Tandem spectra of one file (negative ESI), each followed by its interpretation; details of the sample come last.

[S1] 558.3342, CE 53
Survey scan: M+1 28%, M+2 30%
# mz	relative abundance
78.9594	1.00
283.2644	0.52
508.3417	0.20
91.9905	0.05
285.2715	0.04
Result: Tentatively the lipid LPC 18:0 (C26H54NO7P, [M+Cl]-). Estimated probability 0.60. RT = 9.0 min.
Fragment ions: 283.2644 C18H35O2-

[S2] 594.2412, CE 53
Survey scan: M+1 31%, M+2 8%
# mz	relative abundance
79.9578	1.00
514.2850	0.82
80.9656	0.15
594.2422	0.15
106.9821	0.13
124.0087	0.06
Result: Ion C26H44NO10S2-, likely [M-H]- of C26H45NO10S2; structure open. Estimated probability 0.86. RT = 9.0 min.
Structure candidates for C26H45NO10S2 [M-H]-, most likely first: CC(CCC(=O)NCCS(=O)(=O)O)C1CCC2C3C(OS(=O)(=O)O)CC4CC(O)CCC4(C)C3CC(O)C12C 0.13; CC(CCC(=O)NCCS(=O)(=O)O)C1CCC2C3C(OS(=O)(=O)O)C(O)C4CC(O)CCC4(C)C3CCC12C 0.11; 3-Sulfocholyltaurine, CC(CCC(=O)NCCS(=O)(=O)O)C1CCC2C3C(O)CC4CC(OS(=O)(=O)O)CCC4(C)C3CC(O)C12C 0.10; something else 0.66
Fragment ions: 80.9656 HO3S-; 514.2850 C26H44NO7S-; 594.2422 precursor

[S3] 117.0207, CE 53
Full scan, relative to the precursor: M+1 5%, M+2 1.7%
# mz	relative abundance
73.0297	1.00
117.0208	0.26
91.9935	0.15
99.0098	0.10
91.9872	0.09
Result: Tentative composition C5HN4-. This ion alone may not settle the call. RT = 9.1 min

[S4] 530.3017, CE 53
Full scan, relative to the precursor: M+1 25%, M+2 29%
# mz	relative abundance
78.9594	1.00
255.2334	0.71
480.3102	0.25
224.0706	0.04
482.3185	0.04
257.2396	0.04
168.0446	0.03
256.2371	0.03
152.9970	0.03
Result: Probably LPC 16:0, C24H50NO7P, as [M+Cl]-. Estimated probability 0.81. RT = 9.1 min.
Fragment ions: 255.2334 C16H31O2-

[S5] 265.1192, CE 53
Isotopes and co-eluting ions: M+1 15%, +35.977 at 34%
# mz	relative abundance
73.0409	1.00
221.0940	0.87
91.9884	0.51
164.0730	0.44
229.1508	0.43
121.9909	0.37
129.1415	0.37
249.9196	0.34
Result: Ion formula C13H17N2O4-; adduct and structure open. A better scan would help confirm this. RT = 9.1 min

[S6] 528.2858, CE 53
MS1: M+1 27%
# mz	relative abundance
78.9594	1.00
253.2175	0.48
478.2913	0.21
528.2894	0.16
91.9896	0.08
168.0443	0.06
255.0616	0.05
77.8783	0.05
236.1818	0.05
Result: Tentatively the lipid LPC 16:1 (C24H48NO7P, [M+Cl]-). Estimated probability 0.65. RT = 9.1 min.
Fragment ions: 168.0443 C5H11ClNO3-; 253.2175 C16H29O2-; 528.2894 precursor

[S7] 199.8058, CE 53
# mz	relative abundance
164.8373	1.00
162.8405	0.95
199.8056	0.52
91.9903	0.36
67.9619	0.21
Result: Likely inorganic or metal-containing ion. A better scan would help confirm this. Estimated probability 0.69. RT = 9.1 min

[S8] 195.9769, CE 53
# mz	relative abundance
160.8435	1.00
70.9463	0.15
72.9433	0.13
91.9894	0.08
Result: Likely inorganic or metal-containing ion. A better scan would help confirm this. Estimated probability 0.69. RT = 9.2 min

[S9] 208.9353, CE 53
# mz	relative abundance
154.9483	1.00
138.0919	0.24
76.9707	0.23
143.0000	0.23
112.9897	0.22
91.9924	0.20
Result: Likely inorganic or metal-containing ion. Estimated probability 0.80. RT = 9.2 min

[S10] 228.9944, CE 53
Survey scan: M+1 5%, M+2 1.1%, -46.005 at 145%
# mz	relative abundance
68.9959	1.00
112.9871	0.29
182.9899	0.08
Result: Tentative composition C4H3F6O4-. Estimated probability 0.84. RT = 9.2 min.
Fragment ions: 68.9959 CF3-

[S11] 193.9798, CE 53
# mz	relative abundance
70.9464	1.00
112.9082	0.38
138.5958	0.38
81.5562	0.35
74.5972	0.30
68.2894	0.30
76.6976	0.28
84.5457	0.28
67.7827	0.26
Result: Likely inorganic or metal-containing ion. A better scan would help confirm this. Estimated probability 0.78. RT = 9.2 min

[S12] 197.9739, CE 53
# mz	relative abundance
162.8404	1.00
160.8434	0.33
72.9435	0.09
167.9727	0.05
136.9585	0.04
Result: Likely inorganic or metal-containing ion. Estimated probability 0.80. The spectrum may be mixed. RT = 9.3 min

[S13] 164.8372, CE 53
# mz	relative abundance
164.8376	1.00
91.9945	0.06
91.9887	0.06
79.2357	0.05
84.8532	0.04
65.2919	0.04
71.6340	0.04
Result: Likely inorganic or metal-containing ion. A better scan would help confirm this. Estimated probability 0.78. RT = 9.3 min

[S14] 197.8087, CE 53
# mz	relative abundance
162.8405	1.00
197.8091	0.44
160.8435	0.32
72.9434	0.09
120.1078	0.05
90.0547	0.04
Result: Likely inorganic or metal-containing ion. A better scan would help confirm this. Estimated probability 0.58. The spectrum may be mixed. RT = 9.3 min

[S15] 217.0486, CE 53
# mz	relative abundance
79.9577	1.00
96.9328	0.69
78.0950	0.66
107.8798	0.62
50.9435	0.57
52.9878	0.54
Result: Tentative composition C6H14ClO6-. A better scan would help confirm this. Some main peaks are unassigned, so the spectrum may be mixed. The spectrum may be mixed. RT = 9.3 min

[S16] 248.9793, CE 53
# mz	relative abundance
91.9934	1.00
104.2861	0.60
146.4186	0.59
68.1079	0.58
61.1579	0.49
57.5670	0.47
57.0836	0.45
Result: Likely inorganic or metal-containing ion. A better scan would help confirm this. Estimated probability 0.78. RT = 9.3 min

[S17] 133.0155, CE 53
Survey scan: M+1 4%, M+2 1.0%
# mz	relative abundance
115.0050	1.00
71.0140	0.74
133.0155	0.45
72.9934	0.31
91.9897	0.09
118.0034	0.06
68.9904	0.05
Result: Losses from the precursor: H2O to 115.0050, C2H4O2 to 72.9934. By mass alone: 72.9934 C2HO3-, 71.0140 C3H3O2-. RT = 9.3 min

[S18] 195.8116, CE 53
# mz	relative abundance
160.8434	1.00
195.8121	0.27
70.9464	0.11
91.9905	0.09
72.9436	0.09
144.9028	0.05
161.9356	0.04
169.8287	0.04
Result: Likely inorganic or metal-containing ion. Estimated probability 0.80. The spectrum may be mixed. RT = 9.4 min

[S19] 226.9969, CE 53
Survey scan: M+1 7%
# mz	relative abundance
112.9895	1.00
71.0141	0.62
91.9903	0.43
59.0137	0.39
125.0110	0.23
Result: By mass alone: 71.0141 C3H3O2-, 59.0137 C2H3O2-. RT = 9.4 min

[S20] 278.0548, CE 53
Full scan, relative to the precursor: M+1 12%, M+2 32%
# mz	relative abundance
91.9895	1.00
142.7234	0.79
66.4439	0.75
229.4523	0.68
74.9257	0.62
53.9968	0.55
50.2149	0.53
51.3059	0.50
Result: Tentative composition C8H13N3O6P-. Some main peaks are unassigned, so the spectrum may be mixed. RT = 9.4 min

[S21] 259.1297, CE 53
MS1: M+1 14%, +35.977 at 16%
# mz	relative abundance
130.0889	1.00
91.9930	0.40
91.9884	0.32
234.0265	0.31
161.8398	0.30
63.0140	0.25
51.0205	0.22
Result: Ion formula C11H19N2O5-; adduct and structure open. A better scan would help confirm this. Some main peaks are unassigned, so the spectrum may be mixed. RT = 9.4 min

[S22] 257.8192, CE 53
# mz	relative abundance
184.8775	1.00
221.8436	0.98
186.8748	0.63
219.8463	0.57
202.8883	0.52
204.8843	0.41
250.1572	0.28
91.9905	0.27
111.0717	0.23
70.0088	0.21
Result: Likely inorganic or metal-containing ion. Estimated probability 0.80. RT = 9.4 min

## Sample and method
Source: Mus musculus
Acquired on: Thermo Q Exactive Orbitrap
Study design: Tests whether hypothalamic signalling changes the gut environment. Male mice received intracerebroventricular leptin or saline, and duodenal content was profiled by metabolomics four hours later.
Material: duodenum intestinal content
Time: 4 h after injection
Treatment: vehicle (saline)
This injection: chromatography: HILIC; Merck SeQuant ZIC-HILIC (150 x 2.1 mm, 5 µm); treatment group: Vehicle
Study: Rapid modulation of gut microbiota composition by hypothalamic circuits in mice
